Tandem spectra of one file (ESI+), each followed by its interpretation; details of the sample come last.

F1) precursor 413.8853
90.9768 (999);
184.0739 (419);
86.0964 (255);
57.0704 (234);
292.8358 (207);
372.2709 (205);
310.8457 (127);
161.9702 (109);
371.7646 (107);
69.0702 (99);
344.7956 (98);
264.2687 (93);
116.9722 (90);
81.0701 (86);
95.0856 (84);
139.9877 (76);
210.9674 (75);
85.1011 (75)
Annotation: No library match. No confident formula. Fragments with one fitting formula: 95.0856 C7H11+, 86.0964 C5H12N+, 85.1011 C6H13+, 81.0701 C6H9+, 69.0702 C5H9+, 57.0704 C4H9+. Observed at 463 s.

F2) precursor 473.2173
279.1740 (999) C20H23O+;
85.0286 (852) C4H5O2+;
297.1836 (584);
113.0234 (473) C5H5O3+;
131.0342 (439) C5H7O4+;
73.0287 (320) C3H5O2+;
121.0649 (316) C8H9O+;
159.0293 (311) C6H7O5+;
473.2230 (226) C26H33O8+ (precursor);
131.0490 (222) C9H7O+;
107.0489 (201) C7H7O+;
145.1015 (181) C11H13+;
223.1123 (178) C16H15O+;
145.0654 (174) C10H9O+;
109.0649 (172) C7H9O+;
95.0855 (165) C7H11+;
141.0183 (164) C6H5O4+;
185.1328 (91) C14H17+
Annotation: C26H33O8+; most likely C26H32O8 as [M+H]+. No structure assigned. Observed at 272 s.
Candidates for C26H32O8 [M+H]+, with the chance of each: Ethynyl Estradiol 3-, C#CC1(O)CCC2C3CCc4cc(OC5OC(C(=O)O)C(O)C(O)C5O)ccc4C3CCC21C 30%; C#CC1(OC2OC(C(=O)O)C(O)C(O)C2O)CCC2C3CCc4cc(O)ccc4C3CCC21C 12%; other 58%

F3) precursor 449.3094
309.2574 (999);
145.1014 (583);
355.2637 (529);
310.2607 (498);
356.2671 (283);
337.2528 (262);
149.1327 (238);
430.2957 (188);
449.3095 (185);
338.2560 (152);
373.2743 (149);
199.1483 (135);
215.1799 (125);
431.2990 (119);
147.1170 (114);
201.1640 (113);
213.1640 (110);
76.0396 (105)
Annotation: C26H42NO5+; most likely C26H41NO5 as [M+H]+. No structure assigned. Class: Steroids and steroid derivatives. The selected precursor is its M+1 isotope peak. Observed at 249 s.

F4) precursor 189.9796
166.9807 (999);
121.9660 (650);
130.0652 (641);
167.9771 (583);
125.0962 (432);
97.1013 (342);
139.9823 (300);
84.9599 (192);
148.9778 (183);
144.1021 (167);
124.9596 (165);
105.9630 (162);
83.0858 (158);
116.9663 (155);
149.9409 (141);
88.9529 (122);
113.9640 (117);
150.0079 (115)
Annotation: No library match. No confident formula. Observed at 492 s.

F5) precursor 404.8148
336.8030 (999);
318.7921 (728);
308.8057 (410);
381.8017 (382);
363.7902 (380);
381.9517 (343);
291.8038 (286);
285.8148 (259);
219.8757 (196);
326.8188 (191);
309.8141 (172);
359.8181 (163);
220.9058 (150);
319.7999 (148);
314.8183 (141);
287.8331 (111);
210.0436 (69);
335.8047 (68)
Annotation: Likely inorganic or metal-containing ion. Observed at 472 s.

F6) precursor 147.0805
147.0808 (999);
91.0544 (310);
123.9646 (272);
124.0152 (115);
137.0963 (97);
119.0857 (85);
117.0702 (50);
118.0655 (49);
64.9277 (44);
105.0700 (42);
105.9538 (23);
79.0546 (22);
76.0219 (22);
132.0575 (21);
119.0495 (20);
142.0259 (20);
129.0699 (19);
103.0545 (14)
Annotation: Composition C10H11O+; not identified further. Observed at 201 s.

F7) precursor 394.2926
85.0286 (999) C4H5O2+;
394.2964 (636) C23H40NO4+ (precursor);
57.0341 (548) C3H5O+;
157.1232 (239) C9H17O2+;
60.0813 (170) C3H10N+;
211.1113 (155) C15H15O+;
99.0808 (65) C6H11O+;
87.0442 (62) C4H7O2+;
95.0859 (53) C7H11+;
149.0231 (52) C8H5O3+;
299.1132 (49);
59.0498 (48) C3H7O+;
79.0542 (48) C6H7+;
183.1173 (42) C14H15+;
144.1021 (42) C7H14NO2+;
109.1014 (41) C8H13+;
172.1966 (41);
69.0704 (39)
Annotation: Tentative composition C23H40NO4+. Observed at 296 s.

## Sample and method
Source: Homo sapiens
Instrument: Q Exactive
Preparation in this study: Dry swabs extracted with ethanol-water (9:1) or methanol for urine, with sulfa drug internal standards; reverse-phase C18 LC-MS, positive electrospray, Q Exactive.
Method: C18 positive ESI, Q Exactive
Material: urine
Clinical group: healthy
Extract: methanol
Data set: Amerindians UrbanizationGradient
